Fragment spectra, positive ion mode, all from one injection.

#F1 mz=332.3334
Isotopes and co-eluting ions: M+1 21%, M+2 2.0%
332.333 100 C23H42N+ precursor
240.266 45 C16H34N+ (C7H8 lost)
91.047 19
241.269 11
92.050 2
242.271 1
228.212 1
207.932 1
303.824 1
-> Likely Benzyl-dimethyl-tetradecylammonium, CCCCCCCCCCCCCC[N+](C)(C)Cc1ccccc1 or a close isomer (C23H42N, [M]+). A better scan would help confirm this. Estimated probability 0.86. Eluted at 5.3 min. CE 15.
Chance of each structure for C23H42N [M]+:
Benzyl-dimethyl-tetradecylammonium, CCCCCCCCCCCCCC[N+](C)(C)Cc1ccccc1: 0.86
other: 0.14

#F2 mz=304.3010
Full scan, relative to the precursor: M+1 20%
212.236 100 C14H30N+ (C7H8 lost)
304.298 85 C21H38N+ precursor
304.304 72
91.048 60
183.121 20
120.084 8
233.149 7
267.027 6
231.147 6
214.250 6 C14H32N+ (C7H6 lost)
236.107 5
176.207 5
265.018 5
81.938 5
-> Tentatively Benzododecinium, CCCCCCCCCCCC[N+](C)(C)Cc1ccccc1 or a related isomer (C21H38N, [M]+). Estimated probability 0.56. Eluted at 5.3 min. CE 15.
Chance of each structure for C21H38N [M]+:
Benzododecinium, CCCCCCCCCCCC[N+](C)(C)Cc1ccccc1: 0.56
other: 0.44

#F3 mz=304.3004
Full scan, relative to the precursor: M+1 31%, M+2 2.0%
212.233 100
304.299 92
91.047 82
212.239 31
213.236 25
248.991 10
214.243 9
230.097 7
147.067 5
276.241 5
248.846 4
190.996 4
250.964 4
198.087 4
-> The ion is C21H38N+. A better scan would help confirm this. Some main peaks are unassigned, so the spectrum may be mixed. Eluted at 5.3 min. CE 15.

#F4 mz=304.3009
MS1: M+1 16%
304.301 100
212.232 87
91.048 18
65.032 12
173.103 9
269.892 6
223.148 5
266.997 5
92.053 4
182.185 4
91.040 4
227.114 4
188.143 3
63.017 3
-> The ion is C21H38N+. A better scan would help confirm this. Some main peaks are unassigned, so the spectrum may be mixed. Eluted at 5.3 min. CE 15.

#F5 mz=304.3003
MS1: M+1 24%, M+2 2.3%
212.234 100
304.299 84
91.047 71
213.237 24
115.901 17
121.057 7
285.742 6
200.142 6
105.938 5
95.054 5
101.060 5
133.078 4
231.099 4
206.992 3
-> The ion is C21H38N+. A better scan would help confirm this. Eluted at 5.0 min. CE 15.

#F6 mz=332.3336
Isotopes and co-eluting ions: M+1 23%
332.333 100 C23H42N+ precursor
240.267 45 C16H34N+ (C7H8 lost)
91.047 18
241.270 9
92.051 1
162.013 1
-> Likely Benzyl-dimethyl-tetradecylammonium, CCCCCCCCCCCCCC[N+](C)(C)Cc1ccccc1 or a close isomer (C23H42N, [M]+). A better scan would help confirm this. Estimated probability 0.87. Eluted at 5.4 min. CE 15.
Chance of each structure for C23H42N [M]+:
Benzyl-dimethyl-tetradecylammonium, CCCCCCCCCCCCCC[N+](C)(C)Cc1ccccc1: 0.87
other: 0.13

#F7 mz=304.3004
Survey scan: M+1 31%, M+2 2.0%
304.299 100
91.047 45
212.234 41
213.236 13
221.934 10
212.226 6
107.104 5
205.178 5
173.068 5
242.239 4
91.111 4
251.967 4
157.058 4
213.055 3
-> The ion is C21H38N+. A better scan would help confirm this. Eluted at 5.2 min. CE 15.

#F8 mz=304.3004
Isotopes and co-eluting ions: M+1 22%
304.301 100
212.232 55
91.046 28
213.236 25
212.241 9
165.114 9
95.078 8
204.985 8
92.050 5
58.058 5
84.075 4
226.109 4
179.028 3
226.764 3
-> The ion is C21H38N+. A better scan would help confirm this. Some main peaks are unassigned, so the spectrum may be mixed. Eluted at 5.1 min. CE 15.

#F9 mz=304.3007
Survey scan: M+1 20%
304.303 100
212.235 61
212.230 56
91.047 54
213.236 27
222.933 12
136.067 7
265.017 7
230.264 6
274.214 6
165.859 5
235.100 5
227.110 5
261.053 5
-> The ion is C21H38N+. A better scan would help confirm this. Eluted at 5.4 min. CE 15.

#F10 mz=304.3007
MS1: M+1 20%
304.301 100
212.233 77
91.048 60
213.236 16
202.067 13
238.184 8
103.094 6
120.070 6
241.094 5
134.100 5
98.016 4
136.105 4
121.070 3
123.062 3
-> The ion is C21H38N+. A better scan would help confirm this. Some main peaks are unassigned, so the spectrum may be mixed. Eluted at 5.4 min. CE 15.

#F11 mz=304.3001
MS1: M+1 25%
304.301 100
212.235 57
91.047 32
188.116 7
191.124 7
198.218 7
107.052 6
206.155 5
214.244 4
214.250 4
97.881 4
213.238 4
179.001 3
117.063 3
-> The ion is C21H38N+. A better scan would help confirm this. Eluted at 5.0 min. CE 15.

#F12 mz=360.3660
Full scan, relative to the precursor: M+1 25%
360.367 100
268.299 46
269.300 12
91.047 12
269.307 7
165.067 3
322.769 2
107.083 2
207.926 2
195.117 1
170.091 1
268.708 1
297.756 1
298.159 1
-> Ranked ion formulas (unconfirmed): C25H46N+ (score 0.10, explains 34%). Eluted at 5.2 min. CE 15.

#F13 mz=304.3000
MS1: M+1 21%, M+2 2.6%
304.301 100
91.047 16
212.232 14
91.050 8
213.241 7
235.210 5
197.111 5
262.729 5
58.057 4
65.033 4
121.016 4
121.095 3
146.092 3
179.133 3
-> Ion formula probably C21H38N+. Eluted at 5.2 min. CE 15.

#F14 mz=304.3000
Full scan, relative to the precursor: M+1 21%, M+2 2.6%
304.299 100 C21H38N+ precursor
212.235 89 C14H30N+ (C7H8 lost)
91.048 23
92.051 11
213.238 11
290.017 6
68.964 6
251.071 4
162.052 4
290.218 3
149.126 3
87.074 3
215.126 3
255.090 3
-> [M]+ of C21H38N: Benzododecinium, CCCCCCCCCCCC[N+](C)(C)Cc1ccccc1, or an isomer much like it. Class: Benzene and substituted derivatives. A better scan would help confirm this. Estimated probability 0.91. Eluted at 5.2 min. CE 15.
Chance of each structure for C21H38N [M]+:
Benzododecinium, CCCCCCCCCCCC[N+](C)(C)Cc1ccccc1: 0.91
other: 0.09

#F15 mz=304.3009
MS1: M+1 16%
212.235 100 C14H30N+ (C7H8 lost)
304.299 68 C21H38N+ precursor
91.047 50
258.127 7
118.072 7
205.126 7
235.845 6
176.105 5
213.232 4
205.170 4
108.077 4
134.092 4
58.058 3
213.224 3
-> Tentatively Benzododecinium, CCCCCCCCCCCC[N+](C)(C)Cc1ccccc1 or a related isomer (C21H38N, [M]+). Estimated probability 0.67. Eluted at 5.4 min. CE 15.
Chance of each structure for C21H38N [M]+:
Benzododecinium, CCCCCCCCCCCC[N+](C)(C)Cc1ccccc1: 0.44
other: 0.56

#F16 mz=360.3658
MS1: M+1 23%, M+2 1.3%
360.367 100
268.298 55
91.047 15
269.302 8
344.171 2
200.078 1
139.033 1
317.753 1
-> Ranked ion formulas (unconfirmed): C25H46N+ (score 0.13, explains 27%). Eluted at 5.3 min. CE 15.

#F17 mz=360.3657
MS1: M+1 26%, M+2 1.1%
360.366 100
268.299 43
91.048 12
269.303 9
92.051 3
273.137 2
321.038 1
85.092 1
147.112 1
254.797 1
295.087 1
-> Ranked ion formulas (unconfirmed): C25H46N+ (score 0.10, explains 30%). Eluted at 5.1 min. CE 15.

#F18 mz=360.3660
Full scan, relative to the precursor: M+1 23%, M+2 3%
360.365 100 C25H46N+ precursor
268.297 47 C18H38N+ (C7H8 lost)
91.048 13
269.302 9
279.091 2
347.228 2
269.090 2
188.113 2
268.886 2
302.207 2
146.089 1
137.106 1
314.125 1
143.816 1
-> Tentatively Cetalkonium, CCCCCCCCCCCCCCCC[N+](C)(C)Cc1ccccc1 or a related isomer (C25H46N, [M]+). A better scan would help confirm this. Estimated probability 0.57. Eluted at 5.1 min. CE 15.
Chance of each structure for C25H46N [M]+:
Cetalkonium, CCCCCCCCCCCCCCCC[N+](C)(C)Cc1ccccc1: 0.57
benzyl-diethyl-tetradecylazanium, CCCCCCCCCCCCCC[N+](CC)(CC)Cc1ccccc1: 0.03
other: 0.40

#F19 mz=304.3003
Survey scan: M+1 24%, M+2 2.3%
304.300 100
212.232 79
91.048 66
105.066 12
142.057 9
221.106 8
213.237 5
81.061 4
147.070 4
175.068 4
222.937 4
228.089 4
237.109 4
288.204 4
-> The ion is C21H38N+. A better scan would help confirm this. Some main peaks are unassigned, so the spectrum may be mixed. Eluted at 5.1 min. CE 15.

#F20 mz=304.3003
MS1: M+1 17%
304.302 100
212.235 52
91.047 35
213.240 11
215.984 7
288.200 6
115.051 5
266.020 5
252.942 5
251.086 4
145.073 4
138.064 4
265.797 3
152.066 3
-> The ion is C21H38N+. A better scan would help confirm this. Eluted at 5.2 min. CE 15.

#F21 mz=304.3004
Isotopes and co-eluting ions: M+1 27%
304.300 100 C21H38N+ precursor
212.235 60 C14H30N+ (C7H8 lost)
91.047 23
255.089 7
213.235 7
65.032 7
202.078 6
106.058 5
299.320 5
212.930 4
215.236 4
139.119 3
291.138 3
134.091 3
-> [M]+ of C21H38N: Benzododecinium, CCCCCCCCCCCC[N+](C)(C)Cc1ccccc1, or an isomer much like it. Class: Benzene and substituted derivatives. A better scan would help confirm this. Estimated probability 0.91. Eluted at 5.3 min. CE 15.
Chance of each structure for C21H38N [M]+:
Benzododecinium, CCCCCCCCCCCC[N+](C)(C)Cc1ccccc1: 0.91
other: 0.09

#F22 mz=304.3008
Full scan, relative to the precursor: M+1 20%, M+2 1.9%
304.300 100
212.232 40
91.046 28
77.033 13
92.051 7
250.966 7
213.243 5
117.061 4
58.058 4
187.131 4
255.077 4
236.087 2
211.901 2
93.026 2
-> Ion formula probably C21H38N+. Eluted at 5.1 min. CE 15.

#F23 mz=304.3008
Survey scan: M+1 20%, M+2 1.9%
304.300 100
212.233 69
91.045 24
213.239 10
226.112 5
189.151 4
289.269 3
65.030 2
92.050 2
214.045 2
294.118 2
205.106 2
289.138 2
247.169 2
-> The ion is C21H38N+. A better scan would help confirm this. Eluted at 5.1 min. CE 15.

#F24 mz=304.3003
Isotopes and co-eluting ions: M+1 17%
304.300 100 C21H38N+ precursor
212.234 98 C14H30N+ (C7H8 lost)
91.048 43
212.753 9
65.033 8
230.248 8
213.234 8
300.988 6
83.079 6
264.108 5
262.067 5
114.124 5
288.141 5
93.056 4
-> [M]+ of C21H38N: Benzododecinium, CCCCCCCCCCCC[N+](C)(C)Cc1ccccc1, or an isomer much like it. Class: Benzene and substituted derivatives. A better scan would help confirm this. Estimated probability 0.91. Eluted at 5.1 min. CE 15.
Chance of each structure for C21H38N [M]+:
Benzododecinium, CCCCCCCCCCCC[N+](C)(C)Cc1ccccc1: 0.91
other: 0.09

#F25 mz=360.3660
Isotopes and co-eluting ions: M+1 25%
360.365 100 C25H46N+ precursor
268.299 54 C18H38N+ (C7H8 lost)
91.047 12
225.088 3
270.306 3
92.052 2
317.065 2
158.090 2
269.300 2
178.047 2
269.311 1
328.962 1
271.122 1
115.049 1
-> Tentatively Cetalkonium, CCCCCCCCCCCCCCCC[N+](C)(C)Cc1ccccc1 or a related isomer (C25H46N, [M]+). A better scan would help confirm this. Estimated probability 0.57. Eluted at 5.2 min. CE 15.
Chance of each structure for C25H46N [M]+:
Cetalkonium, CCCCCCCCCCCCCCCC[N+](C)(C)Cc1ccccc1: 0.57
benzyl-diethyl-tetradecylazanium, CCCCCCCCCCCCCC[N+](CC)(CC)Cc1ccccc1: 0.03
other: 0.40

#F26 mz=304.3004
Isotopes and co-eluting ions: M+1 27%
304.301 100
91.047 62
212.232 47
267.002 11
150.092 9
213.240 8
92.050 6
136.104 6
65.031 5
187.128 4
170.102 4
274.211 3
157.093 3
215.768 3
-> The ion is C21H38N+. A better scan would help confirm this. Some main peaks are unassigned, so the spectrum may be mixed. Eluted at 5.3 min. CE 15.

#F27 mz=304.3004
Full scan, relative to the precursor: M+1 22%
304.301 100 C21H38N+ precursor
212.234 59 C14H30N+ (C7H8 lost)
91.048 30
92.052 10
213.239 9
111.086 6
124.093 6
290.212 5
215.053 5
271.186 5
213.230 4
301.164 3
222.934 3
213.262 3
-> [M]+ of C21H38N: Benzododecinium, CCCCCCCCCCCC[N+](C)(C)Cc1ccccc1, or an isomer much like it. A better scan would help confirm this. Estimated probability 0.91. Eluted at 5.1 min. CE 15.
Chance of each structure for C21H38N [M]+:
Benzododecinium, CCCCCCCCCCCC[N+](C)(C)Cc1ccccc1: 0.91
other: 0.09

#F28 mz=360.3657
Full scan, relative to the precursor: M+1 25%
360.366 100
268.298 44 C18H38N+ (C7H8 lost)
269.301 15
91.047 11
106.056 4
288.263 2
92.101 2
328.965 2
208.093 2
312.669 2
323.062 1
179.111 1
309.923 1
81.064 1
-> Tentatively Cetalkonium, CCCCCCCCCCCCCCCC[N+](C)(C)Cc1ccccc1 or a related isomer (C25H46N, [M]+). A better scan would help confirm this. Estimated probability 0.58. Eluted at 5.2 min. CE 15.
Chance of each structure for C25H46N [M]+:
Cetalkonium, CCCCCCCCCCCCCCCC[N+](C)(C)Cc1ccccc1: 0.58
benzyl-diethyl-tetradecylazanium, CCCCCCCCCCCCCC[N+](CC)(CC)Cc1ccccc1: 0.03
other: 0.39

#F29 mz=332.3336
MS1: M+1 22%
332.333 100 C23H42N+ precursor
240.267 56 C16H34N+ (C7H8 lost)
91.047 20
241.269 8
92.051 3
-> Likely Benzyl-dimethyl-tetradecylammonium, CCCCCCCCCCCCCC[N+](C)(C)Cc1ccccc1 or a close isomer (C23H42N, [M]+). A better scan would help confirm this. Estimated probability 0.85. Eluted at 5.0 min. CE 15.
Chance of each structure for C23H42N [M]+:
Benzyl-dimethyl-tetradecylammonium, CCCCCCCCCCCCCC[N+](C)(C)Cc1ccccc1: 0.85
other: 0.15

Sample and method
Acquired on: Waters SYNAPT G2-S
